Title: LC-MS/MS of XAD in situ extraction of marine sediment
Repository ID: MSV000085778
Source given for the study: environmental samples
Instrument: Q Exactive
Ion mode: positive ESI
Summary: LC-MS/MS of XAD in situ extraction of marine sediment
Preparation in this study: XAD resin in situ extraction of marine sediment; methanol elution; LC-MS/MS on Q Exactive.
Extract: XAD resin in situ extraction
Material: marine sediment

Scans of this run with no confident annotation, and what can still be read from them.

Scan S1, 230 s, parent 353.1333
peaks = [(80.949,39),(89.060,44,"C4H9O2+"),(90.977,36),(129.052,166,"C4H10NaO3+"),(146.982,59,"C2H5NaO4P+"),(158.965,16),(185.115,503,"C8H18NaO3+"),(191.008,256,"C4H9NaO5P+"),(209.019,219,"C4H11NaO6P+"),(247.071,66,"C8H17NaO5P+"),(265.081,196,"C8H19NaO6P+ (C4H8O2 lost)"),(353.134,999,"precursor")]
Interpretation: [M+Na]+ of C12H27O8P; a weak lead is CCCCOCCOCCOCCOCCOP(=O)(O)O or something close to it. (p = 0.50)

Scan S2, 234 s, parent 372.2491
peaks = [(100.076,63,"C5H10NO+"),(100.112,172,"C6H14N+"),(111.044,83,"C6H7O2+"),(128.071,157,"C6H10NO2+"),(140.070,55,"C7H10NO2+"),(182.154,281,"C11H20NO+"),(209.165,47,"C12H21N2O+"),(210.149,999,"C12H20NO2+"),(227.175,110,"C12H23N2O2+"),(228.159,200,"C12H22NO3+"),(245.186,102,"C12H25N2O3+"),(336.228,30),(337.212,343,"C18H29N2O4+ (H2O + NH3 lost)"),(354.239,158),(355.222,141),(372.249,171,"precursor")]
Interpretation: Likely formula C18H33N3O5 ([M+H]+, ion C18H34N3O5+). Likely class: Fatty Acyls. (p = 0.76)

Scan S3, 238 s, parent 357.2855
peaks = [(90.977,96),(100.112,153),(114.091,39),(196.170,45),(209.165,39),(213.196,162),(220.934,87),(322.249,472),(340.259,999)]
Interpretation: Ion formula C18H37N4O3+; adduct and structure open.

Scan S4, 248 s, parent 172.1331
peaks = [(81.070,46,"C6H9+ (C3H9NO2 lost)"),(83.086,41,"C6H11+ (C3H7NO2 lost)"),(93.071,30),(95.086,63,"C7H11+ (C2H7NO2 lost)"),(107.951,31),(109.102,999,"C8H13+ (CH5NO2 lost)"),(111.081,37),(119.086,82,"C9H11+ (2 H2O + NH3 lost)"),(130.967,85),(137.096,67,"C9H13O+ (H2O + NH3 lost)"),(143.150,32),(148.977,104),(155.107,162,"C9H15O2+ (NH3 lost)"),(172.133,30,"precursor")]
Interpretation: Likely formula C9H14O2 ([M+NH4]+, ion C9H18NO2+). (p = 0.82)

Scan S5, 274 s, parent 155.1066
peaks = [(81.070,56,"C6H9+ (C3H6O2 lost)"),(83.050,865,"C5H7O+ (C4H8O lost)"),(90.948,69),(95.086,37),(99.045,82,"C5H7O2+ (C4H8 lost)"),(109.065,51,"C7H9O+ (C2H6O lost)"),(109.101,999,"C8H13+ (CH2O2 lost)"),(111.081,76,"C7H11O+ (C2H4O lost)"),(113.964,317),(121.041,32),(131.974,102),(137.096,253,"C9H13O+ (H2O lost)"),(155.107,203,"precursor")]
Interpretation: Best ion formula, uncertain: C9H15O2+. The call may need more than this one scan. (p = 0.84)

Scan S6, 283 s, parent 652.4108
peaks = [(87.045,136,"C4H7O2+"),(89.060,999,"C4H9O2+ (piece *CCOCCO)"),(118.037,30),(130.061,31),(131.071,58,"C6H11O3+"),(133.086,688,"C6H13O3+ (piece *CCOCCOCCO)"),(177.112,133,"C8H17O4+ (piece *CCOCCOCCOCCO)"),(237.760,32),(312.977,45),(516.674,34)]
Interpretation: Likely HO-PEG14-OH, OCCOCCOCCOCCOCCOCCOCCOCCOCCOCCOCCOCCOCCOCCO (C28H58O15, [M+NH4]+). Likely class: Organooxygen compounds. (p = 0.86).
Possible structures for C28H58O15 [M+NH4]+ (probability): HO-PEG14-OH, OCCOCCOCCOCCOCCOCCOCCOCCOCCOCCOCCOCCOCCOCCO: 0.86; something else: 0.14

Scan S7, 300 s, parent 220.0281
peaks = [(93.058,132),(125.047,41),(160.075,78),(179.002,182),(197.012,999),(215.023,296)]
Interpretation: Reads as metal adduct ion. (p = 0.87)

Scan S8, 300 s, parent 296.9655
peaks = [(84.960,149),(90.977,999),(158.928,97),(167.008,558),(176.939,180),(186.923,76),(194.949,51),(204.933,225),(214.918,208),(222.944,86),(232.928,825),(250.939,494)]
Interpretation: Reads as inorganic or metal-containing ion. (p = 0.65)

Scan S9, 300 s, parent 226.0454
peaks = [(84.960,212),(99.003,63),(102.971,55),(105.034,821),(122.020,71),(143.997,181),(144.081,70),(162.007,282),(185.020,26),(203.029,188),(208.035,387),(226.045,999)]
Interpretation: Losses from the precursor: H2O to 208.035. Formula: undetermined. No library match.

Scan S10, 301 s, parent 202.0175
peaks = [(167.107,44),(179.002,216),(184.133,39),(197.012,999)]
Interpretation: Probably not a sample metabolite as such: calcium adduct ion, CaC9H8NO2+. (p = 0.55)

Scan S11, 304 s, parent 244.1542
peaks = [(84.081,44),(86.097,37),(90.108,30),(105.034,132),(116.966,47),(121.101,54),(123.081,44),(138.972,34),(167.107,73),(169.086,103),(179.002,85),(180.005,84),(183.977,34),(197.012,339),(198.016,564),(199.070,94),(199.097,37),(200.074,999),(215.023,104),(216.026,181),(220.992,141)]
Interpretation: Best ion formula, uncertain: C12H22NO4+. Another ion of the same compound would help confirm this.

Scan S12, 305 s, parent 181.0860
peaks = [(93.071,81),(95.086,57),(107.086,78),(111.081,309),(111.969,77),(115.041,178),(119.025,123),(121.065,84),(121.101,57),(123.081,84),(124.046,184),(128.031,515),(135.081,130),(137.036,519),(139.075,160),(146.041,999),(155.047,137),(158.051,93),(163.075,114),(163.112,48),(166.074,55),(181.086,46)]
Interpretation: Ion formula C10H13O3+; adduct and structure open. Another ion of the same compound would help confirm this. Much of the strong signal is not assigned to this ion.

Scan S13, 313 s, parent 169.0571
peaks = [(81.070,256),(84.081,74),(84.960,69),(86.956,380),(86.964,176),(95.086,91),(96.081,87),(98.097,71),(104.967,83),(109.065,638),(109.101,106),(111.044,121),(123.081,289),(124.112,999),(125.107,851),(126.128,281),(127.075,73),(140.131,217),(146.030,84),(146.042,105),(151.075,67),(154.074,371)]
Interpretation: By mass alone: 123.081 C8H11O+, 109.065 C7H9O+, 96.081 C6H10N+, 95.086 C7H11+. Formula: undetermined. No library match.

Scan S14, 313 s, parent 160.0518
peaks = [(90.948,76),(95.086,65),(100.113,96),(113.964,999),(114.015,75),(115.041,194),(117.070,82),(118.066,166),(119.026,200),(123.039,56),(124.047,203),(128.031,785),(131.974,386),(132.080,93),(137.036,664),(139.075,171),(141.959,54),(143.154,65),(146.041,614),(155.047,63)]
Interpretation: By mass alone: 95.086 C7H11+. Formula: undetermined. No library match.

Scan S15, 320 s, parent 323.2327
peaks = [(79.055,38,"C6H7+"),(81.070,67,"C6H9+"),(91.055,64,"C7H7+"),(93.070,50,"C7H9+"),(95.086,85,"C7H11+"),(98.097,286,"C6H12N+"),(105.070,49,"C8H9+"),(107.086,46,"C8H11+"),(110.097,46,"C7H12N+"),(119.086,105,"C9H11+"),(133.101,69,"C10H13+"),(135.117,63,"C10H15+"),(161.132,282,"C12H17+"),(167.143,55,"C11H19O+"),(178.159,292,"C12H20N+"),(179.143,62,"C12H19O+"),(195.185,55,"C12H23N2+"),(196.170,200,"C12H22NO+"),(287.212,36,"C18H27N2O+ (2 H2O lost)"),(288.195,62),(305.222,579),(323.233,999,"precursor")]
Interpretation: Ion formula C18H31N2O3+; adduct and structure open. (p = 0.99)

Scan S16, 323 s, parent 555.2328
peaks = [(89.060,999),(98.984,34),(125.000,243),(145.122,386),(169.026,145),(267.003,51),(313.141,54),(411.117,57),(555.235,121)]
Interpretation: By mass alone: 145.122 C8H17O2+, 89.060 C4H9O2+. Commonly read as 89.060 (polyethylene glycol unit), though other structures fit. Formula: undetermined. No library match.

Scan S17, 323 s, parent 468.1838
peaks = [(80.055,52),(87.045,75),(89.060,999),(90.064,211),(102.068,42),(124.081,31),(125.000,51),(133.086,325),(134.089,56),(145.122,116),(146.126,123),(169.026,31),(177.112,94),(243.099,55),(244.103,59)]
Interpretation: Ion formula C16H37O11P2+; adduct and structure open. Likely class: Organic phosphoric acids and derivatives. The selected precursor is its M+1 isotope peak. (p = 0.92)

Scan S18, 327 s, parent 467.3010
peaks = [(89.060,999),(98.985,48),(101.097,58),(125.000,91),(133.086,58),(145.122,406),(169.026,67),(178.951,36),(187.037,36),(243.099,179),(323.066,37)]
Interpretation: By mass alone: 145.122 C8H17O2+, 133.086 C6H13O3+, 101.097 C6H13O+, 89.060 C4H9O2+. Commonly read as 89.060 (polyethylene glycol unit), though other structures fit. Formula: undetermined. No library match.

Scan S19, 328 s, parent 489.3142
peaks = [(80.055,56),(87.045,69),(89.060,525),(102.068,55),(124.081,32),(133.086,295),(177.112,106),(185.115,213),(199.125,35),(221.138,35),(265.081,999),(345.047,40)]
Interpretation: By mass alone: 133.086 C6H13O3+, 89.060 C4H9O2+, 87.045 C4H7O2+. Commonly read as 133.086 (polyethylene glycol unit), 89.060 (polyethylene glycol unit), though other structures fit. Formula: undetermined. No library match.

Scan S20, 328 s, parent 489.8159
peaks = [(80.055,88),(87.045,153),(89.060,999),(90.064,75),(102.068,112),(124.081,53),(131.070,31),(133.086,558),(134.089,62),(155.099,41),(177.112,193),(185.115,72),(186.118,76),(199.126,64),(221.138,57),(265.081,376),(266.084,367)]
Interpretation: By mass alone: 133.086 C6H13O3+, 89.060 C4H9O2+, 87.045 C4H7O2+. Commonly read as 133.086 (polyethylene glycol unit), 89.060 (polyethylene glycol unit), though other structures fit. Formula: undetermined. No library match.

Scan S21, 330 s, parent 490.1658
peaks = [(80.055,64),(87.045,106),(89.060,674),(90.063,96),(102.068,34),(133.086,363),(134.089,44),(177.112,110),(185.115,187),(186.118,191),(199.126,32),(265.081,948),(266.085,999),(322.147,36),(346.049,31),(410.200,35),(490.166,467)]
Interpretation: Likely formula C16H36O11P2 ([M+Na]+, ion C16H36NaO11P2+). The selected precursor is its M+1 isotope peak. (p = 0.87)

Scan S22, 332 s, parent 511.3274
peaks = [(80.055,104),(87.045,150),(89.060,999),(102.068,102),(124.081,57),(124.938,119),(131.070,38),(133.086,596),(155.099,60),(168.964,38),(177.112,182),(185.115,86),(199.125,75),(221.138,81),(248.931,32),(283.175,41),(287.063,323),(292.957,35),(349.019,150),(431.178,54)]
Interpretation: By mass alone: 133.086 C6H13O3+, 89.060 C4H9O2+, 87.045 C4H7O2+. Commonly read as 133.086 (polyethylene glycol unit), 89.060 (polyethylene glycol unit), though other structures fit. Formula: undetermined. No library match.
